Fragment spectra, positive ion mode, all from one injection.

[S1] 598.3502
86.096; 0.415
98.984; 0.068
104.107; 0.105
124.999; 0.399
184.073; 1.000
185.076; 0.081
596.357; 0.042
Ion C31H53NO8P+, likely [M+H]+ of C31H52NO8P; structure open. Elutes at 3.1 min.
Fragment ions: m/z 86.096 C5H12N+ | m/z 98.984 H4O4P+ | m/z 104.107 C5H14NO+

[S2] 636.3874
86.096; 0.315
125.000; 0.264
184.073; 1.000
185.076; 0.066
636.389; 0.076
Best ion formula, uncertain: C31H59NO10P+. Elutes at 3.1 min.
Fragment ions: m/z 86.096 C5H12N+ | m/z 636.389 C31H59NO10P+ precursor

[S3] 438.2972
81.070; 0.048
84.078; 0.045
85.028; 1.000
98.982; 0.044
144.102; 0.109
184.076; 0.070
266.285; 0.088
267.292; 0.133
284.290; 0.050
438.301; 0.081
Best ion formula, uncertain: C21H45NO6P+. Elutes at 3.1 min.
Chance of each structure: 15% CCCCCCCCCCCCCCOP(=O)([O-])OC(CC(=O)O)C[N+](C)(C)C as [M+H]+ | 5% CCCCCCCCC(C)OCCCCOP(O)OC(CC(=O)O)C[N+](C)(C)C as [M]+ | 5% CCCCCCC(C)OCCCCCCOP(O)OC(CC(=O)O)C[N+](C)(C)C as [M]+ | 4% CCCCCCCC(C)OCCCCCOP(O)OC(CC(=O)O)C[N+](C)(C)C as [M]+ | 3% CCC(C)CCOCCCCCCCCOP(O)OC(CC(=O)O)C[N+](C)(C)C as [M]+ | 68% not listed
Fragment ions: m/z 81.070 C6H9+ | m/z 85.028 C4H5O2+ | m/z 144.102 C7H14NO2+ | m/z 266.285 C18H36N+ | m/z 438.301 C21H45NO6P+ precursor

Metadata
Sample origin: Mus musculus
Acquired on: maXis
Preparation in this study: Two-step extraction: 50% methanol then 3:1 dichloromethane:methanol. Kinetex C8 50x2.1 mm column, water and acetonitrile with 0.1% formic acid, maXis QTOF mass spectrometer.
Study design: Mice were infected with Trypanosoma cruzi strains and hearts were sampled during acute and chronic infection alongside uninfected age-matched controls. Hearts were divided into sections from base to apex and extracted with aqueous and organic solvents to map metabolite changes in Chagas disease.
Material: heart tissue
Health: uninfected control
Title: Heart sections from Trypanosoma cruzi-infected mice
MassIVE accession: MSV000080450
